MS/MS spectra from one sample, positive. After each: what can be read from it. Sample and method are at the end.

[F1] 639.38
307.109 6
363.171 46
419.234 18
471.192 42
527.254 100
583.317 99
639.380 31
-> No confident formula. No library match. Retention time: 54.8 min.

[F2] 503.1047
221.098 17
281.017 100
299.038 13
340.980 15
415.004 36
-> Likely siloxane background ion. This scan alone may not settle the call. Retention time: 55.5 min.

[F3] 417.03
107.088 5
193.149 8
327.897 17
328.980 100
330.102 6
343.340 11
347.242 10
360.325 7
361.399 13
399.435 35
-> Likely inorganic or metal-containing ion. This scan alone may not settle the call. Retention time: 55.9 min.

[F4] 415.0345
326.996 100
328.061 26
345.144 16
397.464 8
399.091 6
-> Likely inorganic or metal-containing ion. This scan alone may not settle the call. Retention time: 56.6 min.

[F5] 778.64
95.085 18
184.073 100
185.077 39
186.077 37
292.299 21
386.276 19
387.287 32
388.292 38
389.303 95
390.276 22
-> Small ions: 95.085 C7H11+. No confident formula. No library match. Retention time: 57.8 min.

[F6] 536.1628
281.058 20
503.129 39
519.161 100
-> Likely siloxane background ion. This scan alone may not settle the call. Retention time: 56.4 min.

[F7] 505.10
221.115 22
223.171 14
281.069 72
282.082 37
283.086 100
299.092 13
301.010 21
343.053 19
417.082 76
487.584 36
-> Likely siloxane background ion. This scan alone may not settle the call. Retention time: 56.4 min.

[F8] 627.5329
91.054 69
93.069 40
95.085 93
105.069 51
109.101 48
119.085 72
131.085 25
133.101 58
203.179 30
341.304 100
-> Small ions: 133.101 C10H13+, 131.085 C10H11+, 119.085 C9H11+, 109.101 C8H13+, 105.069 C8H9+, 95.085 C7H11+, 93.069 C7H9+, 91.054 C7H7+. No confident formula. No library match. Retention time: 57.2 min.

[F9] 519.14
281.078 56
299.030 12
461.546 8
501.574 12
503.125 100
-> Likely siloxane background ion. This scan alone may not settle the call. Retention time: 56.5 min.

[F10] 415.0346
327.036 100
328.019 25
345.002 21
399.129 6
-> Likely inorganic or metal-containing ion. This scan alone may not settle the call. Retention time: 55.5 min.

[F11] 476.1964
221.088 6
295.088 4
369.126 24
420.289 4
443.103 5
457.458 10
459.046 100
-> Likely siloxane background ion. This scan alone may not settle the call. Retention time: 56.7 min.

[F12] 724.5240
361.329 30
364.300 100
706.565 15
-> No confident formula. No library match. Retention time: 56.3 min.

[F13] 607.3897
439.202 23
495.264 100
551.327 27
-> No confident formula. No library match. Retention time: 55.5 min.

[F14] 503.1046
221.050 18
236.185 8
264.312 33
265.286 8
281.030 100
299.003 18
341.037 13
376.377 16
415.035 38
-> Likely siloxane background ion. This scan alone may not settle the call. Retention time: 56.6 min.

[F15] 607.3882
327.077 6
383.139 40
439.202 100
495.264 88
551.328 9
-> No confident formula. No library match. Retention time: 54.4 min.

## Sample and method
Source: Homo sapiens
Mass spectrometer: LTQ Orbitrap Velos
Sample: treatment: mock infection; method: lipidomics, positive mode, HSS T3 column, LTQ Orbitrap Velos; time: 12 h; extract: MPLEx chloroform phase (lipids); material: primary human microvascular endothelial cells
Data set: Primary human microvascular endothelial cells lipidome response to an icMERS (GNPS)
Keywords: omics, lipidomics, MERS-CoV
Accession: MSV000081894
